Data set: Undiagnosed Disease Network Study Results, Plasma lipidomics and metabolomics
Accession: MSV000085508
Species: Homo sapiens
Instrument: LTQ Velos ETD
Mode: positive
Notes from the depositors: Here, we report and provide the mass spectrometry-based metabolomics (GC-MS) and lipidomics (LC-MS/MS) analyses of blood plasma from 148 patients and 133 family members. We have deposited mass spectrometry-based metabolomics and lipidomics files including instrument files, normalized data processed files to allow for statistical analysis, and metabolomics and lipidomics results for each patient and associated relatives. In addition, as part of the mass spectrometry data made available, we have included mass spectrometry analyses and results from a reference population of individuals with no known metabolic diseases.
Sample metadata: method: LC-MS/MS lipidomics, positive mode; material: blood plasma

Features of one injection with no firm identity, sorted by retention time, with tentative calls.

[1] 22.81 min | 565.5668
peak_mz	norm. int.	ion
281.296	27.7	C18H37N2+
282.280	99.7	C18H36NO+
299.307	47.2	C18H39N2O+
309.327	28.1	C20H41N2+
310.311	100.0	C20H40NO+
327.338	46.5	C20H43N2O+
565.568	4.6	precursor
Call: [M+H]+ of C36H72N2O2; probably N-[2-(hexadecanoylamino)ethyl]octadecanamide, CCCCCCCCCCCCCCCCCC(=O)NCCNC(=O)CCCCCCCCCCCCCCC or a near isomer. Likely class: Fatty Acyls. (p = 0.73).
Candidates for C36H72N2O2 [M+H]+, with the chance of each: N-[2-(hexadecanoylamino)ethyl]octadecanamide, CCCCCCCCCCCCCCCCCC(=O)NCCNC(=O)CCCCCCCCCCCCCCC, p=0.73; something else, p=0.27

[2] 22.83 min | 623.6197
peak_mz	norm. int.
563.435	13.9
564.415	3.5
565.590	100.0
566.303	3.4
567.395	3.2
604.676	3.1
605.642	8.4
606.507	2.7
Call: Likely inorganic or metal-containing ion. This scan alone may not settle the call. (p = 0.78)

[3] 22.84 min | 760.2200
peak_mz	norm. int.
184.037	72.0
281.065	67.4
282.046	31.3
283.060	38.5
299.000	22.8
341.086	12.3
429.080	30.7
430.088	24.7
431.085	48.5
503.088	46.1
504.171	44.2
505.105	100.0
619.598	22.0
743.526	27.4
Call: Likely siloxane background ion. This scan alone may not settle the call. (p = 0.93)

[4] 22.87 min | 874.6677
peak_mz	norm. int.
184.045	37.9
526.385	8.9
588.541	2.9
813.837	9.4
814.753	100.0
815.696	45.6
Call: Ion formula probably C52H93NO7P+. This scan alone may not settle the call.

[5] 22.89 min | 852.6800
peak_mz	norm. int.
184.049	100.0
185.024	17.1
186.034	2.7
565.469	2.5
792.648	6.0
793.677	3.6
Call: Ion formula probably C50H95NO7P+. This scan alone may not settle the call. (p = 0.73)

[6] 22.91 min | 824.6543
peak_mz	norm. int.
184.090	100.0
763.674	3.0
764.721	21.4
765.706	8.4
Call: Ion formula probably C48H91NO7P+. This scan alone may not settle the call. (p = 0.72)

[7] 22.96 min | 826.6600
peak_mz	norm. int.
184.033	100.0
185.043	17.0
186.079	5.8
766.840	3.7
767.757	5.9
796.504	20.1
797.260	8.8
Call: Ion formula probably C48H91NO7P+. The selected precursor is its M+2 isotope peak.

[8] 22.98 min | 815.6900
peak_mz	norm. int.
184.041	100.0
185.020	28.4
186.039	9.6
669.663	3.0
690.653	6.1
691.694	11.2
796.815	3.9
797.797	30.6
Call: Ion formula probably C47H94N2O6P+. The selected precursor is its M+2 isotope peak.

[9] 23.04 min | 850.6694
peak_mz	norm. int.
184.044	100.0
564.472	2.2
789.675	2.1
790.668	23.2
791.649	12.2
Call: Ion formula probably C50H93NO7P+. This scan alone may not settle the call. (p = 0.83)

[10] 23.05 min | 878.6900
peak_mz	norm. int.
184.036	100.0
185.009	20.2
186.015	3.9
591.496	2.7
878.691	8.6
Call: Ion formula probably C52H95NO7P+. The selected precursor is its M+2 isotope peak.

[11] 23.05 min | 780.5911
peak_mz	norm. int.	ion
361.313	21.2
420.347	100.0	C26H46NO3+
421.011	2.6
639.607	2.9
762.680	13.9
Call: Ion formula probably C45H83NO7P+. (p = 0.82)

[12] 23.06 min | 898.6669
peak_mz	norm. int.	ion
95.086	13.3	C7H11+
97.101	6.6	C7H13+
109.101	9.9	C8H13+
123.117	6.0	C9H15+
137.133	3.7
146.982	74.5	C2H5NaO4P+
389.379	4.2	C27H49O+
693.621	23.9	C47H81O3+
694.624	7.0
715.602	100.0
716.606	29.7
839.594	77.8	C49H85NaO7P+
840.597	23.7
898.672	4.7	precursor
Call: A weak lead: PC O-44:6, C52H94NO7P, [M+Na]+. (p = 0.65)

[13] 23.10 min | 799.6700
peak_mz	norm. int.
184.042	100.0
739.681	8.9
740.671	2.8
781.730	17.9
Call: Ion formula probably C46H92N2O6P+. This scan alone may not settle the call.

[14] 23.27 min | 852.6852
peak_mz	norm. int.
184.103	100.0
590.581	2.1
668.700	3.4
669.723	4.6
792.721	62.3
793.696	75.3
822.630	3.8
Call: Ion formula probably C50H95NO7P+. This scan alone may not settle the call. Some main peaks are unassigned, so the spectrum may be mixed.

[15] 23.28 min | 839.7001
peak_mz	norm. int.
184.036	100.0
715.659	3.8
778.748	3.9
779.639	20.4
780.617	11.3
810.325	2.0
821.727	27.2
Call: Ion formula probably C49H96N2O6P+. This scan alone may not settle the call.

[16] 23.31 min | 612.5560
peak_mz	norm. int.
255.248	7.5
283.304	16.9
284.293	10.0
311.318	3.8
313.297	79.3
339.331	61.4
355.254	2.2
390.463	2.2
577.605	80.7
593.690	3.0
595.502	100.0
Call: Ion formula probably C37H74NO5+. This scan alone may not settle the call.

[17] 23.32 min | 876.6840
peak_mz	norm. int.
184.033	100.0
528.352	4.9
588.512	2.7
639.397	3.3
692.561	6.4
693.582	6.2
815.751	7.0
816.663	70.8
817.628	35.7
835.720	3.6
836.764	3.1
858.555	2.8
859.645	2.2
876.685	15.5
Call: Ion formula probably C52H95NO7P+. This scan alone may not settle the call.

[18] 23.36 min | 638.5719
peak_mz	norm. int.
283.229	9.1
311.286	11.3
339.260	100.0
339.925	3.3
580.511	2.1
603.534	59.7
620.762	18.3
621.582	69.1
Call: Ion formula probably C39H76NO5+. This scan alone may not settle the call. Some main peaks are unassigned, so the spectrum may be mixed.

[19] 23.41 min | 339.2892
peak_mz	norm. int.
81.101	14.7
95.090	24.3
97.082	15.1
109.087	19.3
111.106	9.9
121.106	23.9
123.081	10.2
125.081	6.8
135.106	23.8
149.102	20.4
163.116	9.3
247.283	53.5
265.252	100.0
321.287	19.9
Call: Likely formula C21H38O3 ([M+H]+, ion C21H39O3+).

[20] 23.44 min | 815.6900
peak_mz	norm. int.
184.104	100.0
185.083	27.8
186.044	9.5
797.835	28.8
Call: Ion formula probably C47H94N2O6P+. The selected precursor is its M+2 isotope peak.

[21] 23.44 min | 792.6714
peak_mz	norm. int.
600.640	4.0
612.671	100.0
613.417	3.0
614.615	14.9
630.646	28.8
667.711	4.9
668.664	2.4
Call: The ion is C48H90NO7+. This scan alone may not settle the call.

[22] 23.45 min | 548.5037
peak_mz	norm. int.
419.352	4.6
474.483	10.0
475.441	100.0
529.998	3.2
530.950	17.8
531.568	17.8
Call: The ion is C35H66NO3+. This scan alone may not settle the call.

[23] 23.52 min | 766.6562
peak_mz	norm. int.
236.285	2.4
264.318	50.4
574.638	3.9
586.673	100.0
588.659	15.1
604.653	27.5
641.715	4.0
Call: The ion is C46H88NO7+. This scan alone may not settle the call. Some main peaks are unassigned, so the spectrum may be mixed.

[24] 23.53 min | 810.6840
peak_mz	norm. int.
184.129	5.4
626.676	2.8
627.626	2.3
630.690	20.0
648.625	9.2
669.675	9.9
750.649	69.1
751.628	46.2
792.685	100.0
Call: Ion formula probably C48H92NO8+. This scan alone may not settle the call.

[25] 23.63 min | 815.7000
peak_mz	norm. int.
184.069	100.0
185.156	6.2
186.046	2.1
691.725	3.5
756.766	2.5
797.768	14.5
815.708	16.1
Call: The ion is C47H96N2O6P+.

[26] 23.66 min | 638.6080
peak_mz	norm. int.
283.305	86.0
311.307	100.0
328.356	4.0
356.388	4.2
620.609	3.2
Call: Ion formula probably C40H80NO4+. Some main peaks are unassigned, so the spectrum may be mixed.

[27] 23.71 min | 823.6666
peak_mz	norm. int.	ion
146.982	14.0	C2H5NaO4P+
600.610	2.6
618.620	2.4
640.602	100.0
641.606	31.8
764.596	44.1	C43H84NNaO6P+
765.598	16.0
823.670	3.5	precursor
Call: Likely formula C46H93N2O6P ([M+Na]+, ion C46H93N2NaO6P+). Likely class: Sphingolipids. (p = 0.90)

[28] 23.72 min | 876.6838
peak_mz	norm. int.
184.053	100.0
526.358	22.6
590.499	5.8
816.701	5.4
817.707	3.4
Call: Likely the lipid PC O-44:6 (C52H94NO7P, [M+H]+). This scan alone may not settle the call. (p = 0.75)

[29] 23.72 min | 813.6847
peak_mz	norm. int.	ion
184.038	100.0	C4H11NO5P+
618.672	5.1
619.626	2.4
651.700	3.4
753.627	9.7	C44H86N2O5P+
754.636	2.6
783.419	23.7
784.394	17.3
794.854	2.2
795.691	23.3
796.701	2.1
804.106	2.2
Call: Likely the lipid SM 42:2;O2 (C47H93N2O6P, [M+H]+). This scan alone may not settle the call. (p = 0.75)
